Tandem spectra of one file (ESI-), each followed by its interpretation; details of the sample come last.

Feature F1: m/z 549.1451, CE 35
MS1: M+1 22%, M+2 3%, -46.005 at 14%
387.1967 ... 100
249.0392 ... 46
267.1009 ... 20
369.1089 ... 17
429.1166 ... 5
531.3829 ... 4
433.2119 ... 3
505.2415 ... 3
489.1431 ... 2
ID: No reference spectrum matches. Ranked ion formulas (unconfirmed): C27H25N4O7S- 0.13. Elutes at 1889 s.

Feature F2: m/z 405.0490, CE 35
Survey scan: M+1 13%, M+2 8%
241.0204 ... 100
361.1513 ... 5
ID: Best ion formula, uncertain: C15H17O11S-. A better scan would help confirm this. (p = 0.70). Elutes at 1903 s.
Peak assignments: 241.0204 C6H9O10-
Structure candidates for C15H18O11S [M-H]-, most likely first: 1-O-p-Coumaroyl-(b-glucose 6-O-sulfate), O=C(C=Cc1ccc(O)cc1)OC1OC(COS(=O)(=O)O)C(O)C(O)C1O 11%; O=C(C=Cc1ccc(O)cc1)OC1OC(CO)C(O)C(O)C1OS(=O)(=O)O 5%; not listed 84%

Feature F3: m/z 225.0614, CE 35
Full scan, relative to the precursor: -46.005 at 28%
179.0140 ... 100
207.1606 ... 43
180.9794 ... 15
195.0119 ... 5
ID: Best ion formula, uncertain: C7H13O8-. Some main peaks are unassigned, so the spectrum may be mixed. Elutes at 1955 s.

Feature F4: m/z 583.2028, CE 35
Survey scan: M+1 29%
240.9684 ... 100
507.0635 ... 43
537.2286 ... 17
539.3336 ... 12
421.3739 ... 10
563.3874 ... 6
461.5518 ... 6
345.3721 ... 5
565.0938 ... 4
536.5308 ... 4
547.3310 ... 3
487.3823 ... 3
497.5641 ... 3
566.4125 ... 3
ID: Best ion formula, uncertain: C27H35O14-. (p = 0.57). Elutes at 1981 s.
Peak assignments: 240.9684 CH5O14-

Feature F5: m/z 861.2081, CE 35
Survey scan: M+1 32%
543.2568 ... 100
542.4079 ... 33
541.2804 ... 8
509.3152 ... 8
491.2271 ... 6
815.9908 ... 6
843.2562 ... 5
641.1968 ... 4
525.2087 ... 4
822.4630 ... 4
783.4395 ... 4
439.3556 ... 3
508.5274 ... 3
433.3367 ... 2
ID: Best ion formula, uncertain: C39H41O22-. Elutes at 2011 s.

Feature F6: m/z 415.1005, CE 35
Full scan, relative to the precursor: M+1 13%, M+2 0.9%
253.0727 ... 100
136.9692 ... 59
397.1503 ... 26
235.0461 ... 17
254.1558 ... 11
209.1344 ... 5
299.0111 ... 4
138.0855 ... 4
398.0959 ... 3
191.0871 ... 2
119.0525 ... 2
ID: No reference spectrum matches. Ranked ion formulas (unconfirmed): C20H20ClN4O2S- 0.21. Elutes at 2025 s.

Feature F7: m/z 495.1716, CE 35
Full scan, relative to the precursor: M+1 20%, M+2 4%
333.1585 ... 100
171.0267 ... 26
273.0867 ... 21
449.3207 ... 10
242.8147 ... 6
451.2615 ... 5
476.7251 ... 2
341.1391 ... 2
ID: Best ion formula, uncertain: C20H31O14-. Another ion of the same compound would help confirm this. Elutes at 2121 s.

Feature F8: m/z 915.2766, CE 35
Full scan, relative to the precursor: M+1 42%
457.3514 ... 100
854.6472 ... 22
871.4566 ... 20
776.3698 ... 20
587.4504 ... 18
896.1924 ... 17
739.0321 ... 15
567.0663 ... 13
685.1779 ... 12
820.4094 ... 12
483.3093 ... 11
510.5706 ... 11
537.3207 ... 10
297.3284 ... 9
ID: Best ion formula, uncertain: C40H51O24-. Elutes at 2154 s.

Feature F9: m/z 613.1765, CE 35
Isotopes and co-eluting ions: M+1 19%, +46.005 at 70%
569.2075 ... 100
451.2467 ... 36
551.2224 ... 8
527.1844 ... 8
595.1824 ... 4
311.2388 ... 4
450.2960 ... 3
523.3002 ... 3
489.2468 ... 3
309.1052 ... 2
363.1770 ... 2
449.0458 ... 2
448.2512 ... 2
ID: Best ion formula, uncertain: C27H33O16-. Another ion of the same compound would help confirm this. Some main peaks are unassigned, so the spectrum may be mixed. Elutes at 2180 s.

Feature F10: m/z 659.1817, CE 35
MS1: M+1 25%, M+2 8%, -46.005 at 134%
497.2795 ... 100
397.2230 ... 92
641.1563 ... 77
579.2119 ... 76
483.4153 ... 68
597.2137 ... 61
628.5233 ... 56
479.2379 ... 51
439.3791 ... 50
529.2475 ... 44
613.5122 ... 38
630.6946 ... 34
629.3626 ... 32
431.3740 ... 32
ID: Best ion formula, uncertain: C28H35O18-. A better scan would help confirm this. Some main peaks are unassigned, so the spectrum may be mixed. Elutes at 2186 s.

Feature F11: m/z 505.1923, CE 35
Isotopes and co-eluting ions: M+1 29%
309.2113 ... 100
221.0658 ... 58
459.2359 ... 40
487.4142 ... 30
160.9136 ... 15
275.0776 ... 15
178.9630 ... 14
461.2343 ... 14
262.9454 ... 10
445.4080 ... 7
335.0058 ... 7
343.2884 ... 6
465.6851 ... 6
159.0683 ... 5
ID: Best ion formula, uncertain: C22H33O13-. Some main peaks are unassigned, so the spectrum may be mixed. Elutes at 2212 s.

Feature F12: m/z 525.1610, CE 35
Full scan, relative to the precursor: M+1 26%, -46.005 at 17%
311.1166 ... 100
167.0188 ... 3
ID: Composition C24H29O13-; not identified further. A better scan would help confirm this. Elutes at 2276 s.

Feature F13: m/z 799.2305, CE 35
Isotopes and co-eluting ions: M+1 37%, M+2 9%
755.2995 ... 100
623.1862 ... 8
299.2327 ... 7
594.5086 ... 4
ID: Composition C35H43O21-; not identified further. Some main peaks are unassigned, so the spectrum may be mixed. Elutes at 2315 s.

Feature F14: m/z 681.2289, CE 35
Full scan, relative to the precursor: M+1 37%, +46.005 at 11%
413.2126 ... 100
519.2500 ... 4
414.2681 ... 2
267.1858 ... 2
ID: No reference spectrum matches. Ranked ion formulas (unconfirmed): C34H37N2O13- 0.19. Elutes at 2326 s.

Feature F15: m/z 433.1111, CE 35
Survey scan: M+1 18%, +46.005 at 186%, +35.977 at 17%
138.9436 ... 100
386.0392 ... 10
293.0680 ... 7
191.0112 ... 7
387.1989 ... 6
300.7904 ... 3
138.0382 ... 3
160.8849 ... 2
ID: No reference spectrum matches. Ranked ion formulas (unconfirmed): C15H22N4O9P- 0.16. Elutes at 2334 s.

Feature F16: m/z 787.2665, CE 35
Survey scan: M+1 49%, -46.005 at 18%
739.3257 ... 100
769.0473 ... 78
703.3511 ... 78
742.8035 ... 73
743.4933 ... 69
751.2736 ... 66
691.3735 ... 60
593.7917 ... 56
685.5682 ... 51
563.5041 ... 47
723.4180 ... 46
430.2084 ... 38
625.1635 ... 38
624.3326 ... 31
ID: Best ion formula, uncertain: C35H47O20-. Some main peaks are unassigned, so the spectrum may be mixed. Elutes at 2361 s.

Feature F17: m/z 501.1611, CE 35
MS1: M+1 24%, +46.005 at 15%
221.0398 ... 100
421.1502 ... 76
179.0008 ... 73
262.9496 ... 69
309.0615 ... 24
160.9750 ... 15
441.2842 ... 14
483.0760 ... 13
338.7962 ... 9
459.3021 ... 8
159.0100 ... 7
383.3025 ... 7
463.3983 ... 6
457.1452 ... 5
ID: Best ion formula, uncertain: C22H29O13-. (p = 0.52). Elutes at 2367 s.
Peak assignments: 309.0615 C14H13O8-; 421.1502 C21H25O9-

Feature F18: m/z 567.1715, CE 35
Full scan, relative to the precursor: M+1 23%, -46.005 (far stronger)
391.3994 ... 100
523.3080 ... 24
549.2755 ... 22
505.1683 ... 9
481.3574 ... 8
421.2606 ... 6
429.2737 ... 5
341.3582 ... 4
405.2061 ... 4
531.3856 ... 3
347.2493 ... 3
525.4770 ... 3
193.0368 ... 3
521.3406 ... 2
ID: Best ion formula, uncertain: C26H31O14-. Some main peaks are unassigned, so the spectrum may be mixed. Elutes at 2409 s.

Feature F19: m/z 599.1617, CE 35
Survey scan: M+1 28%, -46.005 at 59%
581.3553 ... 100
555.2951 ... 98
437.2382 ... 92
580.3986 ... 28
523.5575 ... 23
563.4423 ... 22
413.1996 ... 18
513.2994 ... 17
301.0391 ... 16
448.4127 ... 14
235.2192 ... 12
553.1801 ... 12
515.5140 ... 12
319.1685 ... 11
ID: Best ion formula, uncertain: C26H31O16-. A better scan would help confirm this. Some main peaks are unassigned, so the spectrum may be mixed. Elutes at 2417 s.

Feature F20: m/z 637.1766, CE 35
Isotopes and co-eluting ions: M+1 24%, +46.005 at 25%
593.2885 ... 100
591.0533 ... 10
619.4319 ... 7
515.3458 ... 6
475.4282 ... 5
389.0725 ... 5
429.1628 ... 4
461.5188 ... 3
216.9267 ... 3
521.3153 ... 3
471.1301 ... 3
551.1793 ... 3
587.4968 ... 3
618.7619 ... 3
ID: Best ion formula, uncertain: C29H33O16-. Some main peaks are unassigned, so the spectrum may be mixed. Elutes at 2426 s.

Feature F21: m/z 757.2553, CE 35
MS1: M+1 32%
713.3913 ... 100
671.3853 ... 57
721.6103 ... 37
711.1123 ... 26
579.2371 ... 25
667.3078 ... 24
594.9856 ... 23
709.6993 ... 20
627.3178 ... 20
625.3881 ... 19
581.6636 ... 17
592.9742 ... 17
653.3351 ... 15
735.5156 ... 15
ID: Best ion formula, uncertain: C34H45O19-. Some main peaks are unassigned, so the spectrum may be mixed. Elutes at 2450 s.

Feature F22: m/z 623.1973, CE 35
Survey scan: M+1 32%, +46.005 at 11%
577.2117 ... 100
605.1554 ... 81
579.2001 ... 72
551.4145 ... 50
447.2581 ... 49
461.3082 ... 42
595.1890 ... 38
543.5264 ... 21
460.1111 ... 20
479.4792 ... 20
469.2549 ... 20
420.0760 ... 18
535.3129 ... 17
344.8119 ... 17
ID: Best ion formula, uncertain: C29H35O15-. A better scan would help confirm this. Some main peaks are unassigned, so the spectrum may be mixed. Elutes at 2452 s.

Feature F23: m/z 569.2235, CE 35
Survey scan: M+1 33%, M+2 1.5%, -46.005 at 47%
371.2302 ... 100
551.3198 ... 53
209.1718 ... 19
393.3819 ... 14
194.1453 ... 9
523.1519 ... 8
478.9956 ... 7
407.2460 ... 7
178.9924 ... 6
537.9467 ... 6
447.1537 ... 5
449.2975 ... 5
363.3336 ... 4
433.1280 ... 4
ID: Best ion formula, uncertain: C27H37O13-. Elutes at 2475 s.

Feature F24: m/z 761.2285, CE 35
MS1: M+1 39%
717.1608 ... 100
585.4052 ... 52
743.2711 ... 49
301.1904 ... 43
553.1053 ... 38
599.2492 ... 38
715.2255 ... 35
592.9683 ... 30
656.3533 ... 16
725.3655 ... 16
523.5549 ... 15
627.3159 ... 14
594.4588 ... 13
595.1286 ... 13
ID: Best ion formula, uncertain: C36H41O18-. Some main peaks are unassigned, so the spectrum may be mixed. Elutes at 2493 s.

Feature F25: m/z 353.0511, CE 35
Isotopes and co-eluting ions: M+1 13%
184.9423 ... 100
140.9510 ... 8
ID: Likely inorganic or metal-containing ion. (p = 0.65). Elutes at 2497 s.

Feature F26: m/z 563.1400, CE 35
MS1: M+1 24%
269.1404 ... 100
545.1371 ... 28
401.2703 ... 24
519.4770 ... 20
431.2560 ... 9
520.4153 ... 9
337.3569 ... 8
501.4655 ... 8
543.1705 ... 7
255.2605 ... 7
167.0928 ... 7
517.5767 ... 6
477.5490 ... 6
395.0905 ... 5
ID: Best ion formula, uncertain: C26H27O14-. (p = 0.57). Elutes at 2500 s.
Peak assignments: 167.0928 C6H15O5-; 269.1404 C14H21O5-

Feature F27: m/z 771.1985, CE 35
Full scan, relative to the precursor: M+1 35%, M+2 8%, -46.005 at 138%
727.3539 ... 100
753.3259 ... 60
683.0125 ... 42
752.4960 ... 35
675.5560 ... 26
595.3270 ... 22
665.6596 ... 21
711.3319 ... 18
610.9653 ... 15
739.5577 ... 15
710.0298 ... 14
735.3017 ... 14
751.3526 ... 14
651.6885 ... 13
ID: Best ion formula, uncertain: C33H39O21-. A better scan would help confirm this. Some main peaks are unassigned, so the spectrum may be mixed. Elutes at 2550 s.

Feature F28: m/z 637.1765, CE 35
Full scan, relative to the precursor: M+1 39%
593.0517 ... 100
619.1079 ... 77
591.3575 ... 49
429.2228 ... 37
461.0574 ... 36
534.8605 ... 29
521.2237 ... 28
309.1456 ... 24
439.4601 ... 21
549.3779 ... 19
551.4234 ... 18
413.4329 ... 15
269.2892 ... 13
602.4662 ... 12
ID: Best ion formula, uncertain: C29H33O16-. Some main peaks are unassigned, so the spectrum may be mixed. Elutes at 2553 s.

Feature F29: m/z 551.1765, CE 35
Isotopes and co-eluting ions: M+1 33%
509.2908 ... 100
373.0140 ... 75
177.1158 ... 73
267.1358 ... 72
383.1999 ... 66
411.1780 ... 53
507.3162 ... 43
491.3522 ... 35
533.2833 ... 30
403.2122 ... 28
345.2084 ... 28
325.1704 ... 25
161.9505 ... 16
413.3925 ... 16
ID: Best ion formula, uncertain: C26H31O13-. Another ion of the same compound would help confirm this. Some main peaks are unassigned, so the spectrum may be mixed. Elutes at 2555 s.

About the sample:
Listed for the study as a whole: Petroselinum crispum, blank sample
Mass spectrometer: LTQ-FT (Thermo Fisher Scientific)
Sample: treatment: cultivation shelf grown, 15N labeled; cultivar: Paramount; tissue: root; organism: Petroselinum crispum
Study: LC-MS analysis of parsley
